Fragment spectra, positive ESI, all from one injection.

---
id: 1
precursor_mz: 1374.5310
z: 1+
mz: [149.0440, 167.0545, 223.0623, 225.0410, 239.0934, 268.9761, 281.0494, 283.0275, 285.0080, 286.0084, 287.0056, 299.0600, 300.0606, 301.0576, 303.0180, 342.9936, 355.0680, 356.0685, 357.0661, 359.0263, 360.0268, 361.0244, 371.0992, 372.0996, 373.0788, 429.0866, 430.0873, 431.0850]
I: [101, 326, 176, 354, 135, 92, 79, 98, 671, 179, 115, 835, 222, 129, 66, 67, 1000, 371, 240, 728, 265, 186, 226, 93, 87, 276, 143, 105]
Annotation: Likely siloxane background ion. It comes off at 14.3 min.

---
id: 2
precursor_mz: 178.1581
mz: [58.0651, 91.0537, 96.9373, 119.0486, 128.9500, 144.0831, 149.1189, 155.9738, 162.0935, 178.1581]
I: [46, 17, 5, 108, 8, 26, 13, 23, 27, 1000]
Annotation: Tentative composition C12H20N+. It comes off at 14.5 min.

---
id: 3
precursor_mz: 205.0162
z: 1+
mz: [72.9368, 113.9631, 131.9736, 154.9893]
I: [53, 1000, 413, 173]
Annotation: Likely inorganic or metal-containing ion. It comes off at 14.5 min.

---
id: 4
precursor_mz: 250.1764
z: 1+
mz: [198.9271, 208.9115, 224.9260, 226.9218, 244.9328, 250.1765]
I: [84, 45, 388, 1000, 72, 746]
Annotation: The ion is C13H25NNaO2+. This ion alone may not settle the call. Some main peaks are unassigned, so the spectrum may be mixed. It comes off at 14.5 min.

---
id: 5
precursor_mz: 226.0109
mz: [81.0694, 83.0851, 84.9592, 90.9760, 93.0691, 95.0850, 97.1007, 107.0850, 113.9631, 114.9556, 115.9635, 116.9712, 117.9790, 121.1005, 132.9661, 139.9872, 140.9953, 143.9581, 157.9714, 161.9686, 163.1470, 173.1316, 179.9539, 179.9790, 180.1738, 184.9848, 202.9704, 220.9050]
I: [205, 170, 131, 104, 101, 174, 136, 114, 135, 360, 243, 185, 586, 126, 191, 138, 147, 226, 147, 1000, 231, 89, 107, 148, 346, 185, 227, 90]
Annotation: Likely inorganic or metal-containing ion. A better scan would help confirm this. It comes off at 14.5 min.

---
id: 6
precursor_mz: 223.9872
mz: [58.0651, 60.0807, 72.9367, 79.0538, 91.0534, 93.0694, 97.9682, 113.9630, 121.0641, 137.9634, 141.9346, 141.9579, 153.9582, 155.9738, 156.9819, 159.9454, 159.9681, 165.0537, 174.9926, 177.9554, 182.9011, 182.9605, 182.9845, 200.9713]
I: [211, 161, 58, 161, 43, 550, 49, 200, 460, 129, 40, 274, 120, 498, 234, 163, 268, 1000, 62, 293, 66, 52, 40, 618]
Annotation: Likely inorganic or metal-containing ion. It comes off at 14.5 min.

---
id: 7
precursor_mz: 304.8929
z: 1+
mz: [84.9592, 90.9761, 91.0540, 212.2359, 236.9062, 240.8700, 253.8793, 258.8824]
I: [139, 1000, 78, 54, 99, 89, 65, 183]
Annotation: Likely inorganic or metal-containing ion. It comes off at 14.5 min.

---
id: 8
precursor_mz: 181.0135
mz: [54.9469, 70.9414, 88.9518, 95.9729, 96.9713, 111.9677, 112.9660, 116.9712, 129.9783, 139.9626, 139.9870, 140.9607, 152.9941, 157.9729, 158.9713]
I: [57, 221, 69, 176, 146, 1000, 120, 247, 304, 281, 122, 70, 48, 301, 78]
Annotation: Likely inorganic or metal-containing ion. It comes off at 14.5 min.

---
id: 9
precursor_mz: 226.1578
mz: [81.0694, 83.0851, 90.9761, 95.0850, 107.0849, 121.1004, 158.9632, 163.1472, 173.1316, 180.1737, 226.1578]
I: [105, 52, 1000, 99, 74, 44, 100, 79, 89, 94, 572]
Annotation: Fragments with one fitting formula: 173.1316 C13H17+, 107.0849 C8H11+, 95.0850 C7H11+, 83.0851 C6H11+, 81.0694 C6H9+. No formula scored well. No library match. It comes off at 14.5 min.

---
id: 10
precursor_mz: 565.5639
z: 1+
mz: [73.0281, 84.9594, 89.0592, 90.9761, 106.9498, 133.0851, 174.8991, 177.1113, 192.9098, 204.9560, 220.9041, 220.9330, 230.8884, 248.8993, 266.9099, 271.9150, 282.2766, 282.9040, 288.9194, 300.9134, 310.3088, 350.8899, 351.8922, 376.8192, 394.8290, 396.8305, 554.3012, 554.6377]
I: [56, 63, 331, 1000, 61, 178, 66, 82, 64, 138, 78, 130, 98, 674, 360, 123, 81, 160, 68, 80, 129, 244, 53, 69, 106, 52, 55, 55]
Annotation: Likely inorganic or metal-containing ion. It comes off at 14.5 min.

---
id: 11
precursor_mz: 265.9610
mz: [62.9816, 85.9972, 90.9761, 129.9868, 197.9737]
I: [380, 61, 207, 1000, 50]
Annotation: Likely inorganic or metal-containing ion. It comes off at 14.4 min.

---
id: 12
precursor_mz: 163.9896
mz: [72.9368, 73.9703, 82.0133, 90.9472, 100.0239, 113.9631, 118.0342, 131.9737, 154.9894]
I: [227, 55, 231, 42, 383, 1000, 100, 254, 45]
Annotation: Probably not a sample metabolite as such: iron adduct ion, FeC5H6N3+. It comes off at 14.5 min.

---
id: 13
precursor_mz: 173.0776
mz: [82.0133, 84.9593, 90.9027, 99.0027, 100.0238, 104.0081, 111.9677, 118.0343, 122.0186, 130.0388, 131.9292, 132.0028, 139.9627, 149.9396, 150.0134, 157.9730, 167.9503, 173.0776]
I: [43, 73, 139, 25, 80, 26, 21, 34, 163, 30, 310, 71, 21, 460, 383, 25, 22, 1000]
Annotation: Likely inorganic or metal-containing ion. A better scan would help confirm this. It comes off at 14.5 min.

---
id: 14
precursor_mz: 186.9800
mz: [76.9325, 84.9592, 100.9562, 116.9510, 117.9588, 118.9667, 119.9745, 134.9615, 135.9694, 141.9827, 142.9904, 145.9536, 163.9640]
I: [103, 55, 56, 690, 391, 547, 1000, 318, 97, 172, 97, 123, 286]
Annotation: Likely inorganic or metal-containing ion. It comes off at 14.5 min.

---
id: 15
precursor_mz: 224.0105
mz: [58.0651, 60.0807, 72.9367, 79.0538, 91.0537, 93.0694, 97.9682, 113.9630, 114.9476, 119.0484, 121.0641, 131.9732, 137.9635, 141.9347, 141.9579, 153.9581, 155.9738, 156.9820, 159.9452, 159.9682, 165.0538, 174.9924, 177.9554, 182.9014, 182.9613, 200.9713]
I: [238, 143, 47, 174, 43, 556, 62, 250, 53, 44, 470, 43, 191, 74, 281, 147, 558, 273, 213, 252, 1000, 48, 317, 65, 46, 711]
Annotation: Likely inorganic or metal-containing ion. A better scan would help confirm this. It comes off at 14.5 min.

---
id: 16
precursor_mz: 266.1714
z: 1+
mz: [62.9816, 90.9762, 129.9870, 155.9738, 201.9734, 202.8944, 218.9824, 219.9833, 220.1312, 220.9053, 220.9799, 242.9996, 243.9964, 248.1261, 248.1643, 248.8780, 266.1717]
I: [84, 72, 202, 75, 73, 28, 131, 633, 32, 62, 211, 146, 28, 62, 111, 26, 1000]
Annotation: The ion is C13H25NNaO3+. This ion alone may not settle the call. It comes off at 14.5 min.

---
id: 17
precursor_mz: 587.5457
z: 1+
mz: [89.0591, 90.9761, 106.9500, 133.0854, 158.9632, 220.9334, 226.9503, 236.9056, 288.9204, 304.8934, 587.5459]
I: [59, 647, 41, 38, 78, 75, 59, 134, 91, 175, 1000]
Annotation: Likely inorganic or metal-containing ion. It comes off at 14.5 min.

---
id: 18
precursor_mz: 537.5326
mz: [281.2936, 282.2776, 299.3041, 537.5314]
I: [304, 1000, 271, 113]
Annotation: [M+H]+ of C34H68N2O2; probably N-[2-(hexadecanoylamino)ethyl]hexadecanamide, CCCCCCCCCCCCCCCC(=O)NCCNC(=O)CCCCCCCCCCCCCCC or a near isomer. It comes off at 14.4 min.
Fragment ions: 537.5314: C34H69N2O2+ precursor; 299.3041: C18H39N2O+; 282.2776: C18H36NO+; 281.2936: C18H37N2+
Possible structures for C34H68N2O2 [M+H]+ (probability): N-[2-(hexadecanoylamino)ethyl]hexadecanamide, CCCCCCCCCCCCCCCC(=O)NCCNC(=O)CCCCCCCCCCCCCCC, p=72%; 2-hexyl-N-[2-(2-hexyldecanoylamino)ethyl]decanamide, CCCCCCCCC(CCCCCC)C(=O)NCCNC(=O)C(CCCCCC)CCCCCCCC, p=4%; not listed, p=24%

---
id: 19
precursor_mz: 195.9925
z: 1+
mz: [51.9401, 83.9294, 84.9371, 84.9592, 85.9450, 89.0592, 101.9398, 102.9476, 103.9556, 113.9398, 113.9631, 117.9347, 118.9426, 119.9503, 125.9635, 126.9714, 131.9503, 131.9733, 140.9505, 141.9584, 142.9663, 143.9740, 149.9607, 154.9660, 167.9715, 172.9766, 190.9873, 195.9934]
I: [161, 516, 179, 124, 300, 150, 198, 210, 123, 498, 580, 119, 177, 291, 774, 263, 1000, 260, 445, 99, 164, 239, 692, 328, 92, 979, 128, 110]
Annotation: Likely inorganic or metal-containing ion. It comes off at 14.5 min.

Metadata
Source given for the study: environmental samples
Preparation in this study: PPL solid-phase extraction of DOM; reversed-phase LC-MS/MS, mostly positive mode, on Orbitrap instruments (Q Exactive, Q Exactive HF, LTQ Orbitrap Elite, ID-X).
Method: laboratory 30
Extract: PPL solid-phase extraction
Material: algae extract 5% in marine DOM
Dataset: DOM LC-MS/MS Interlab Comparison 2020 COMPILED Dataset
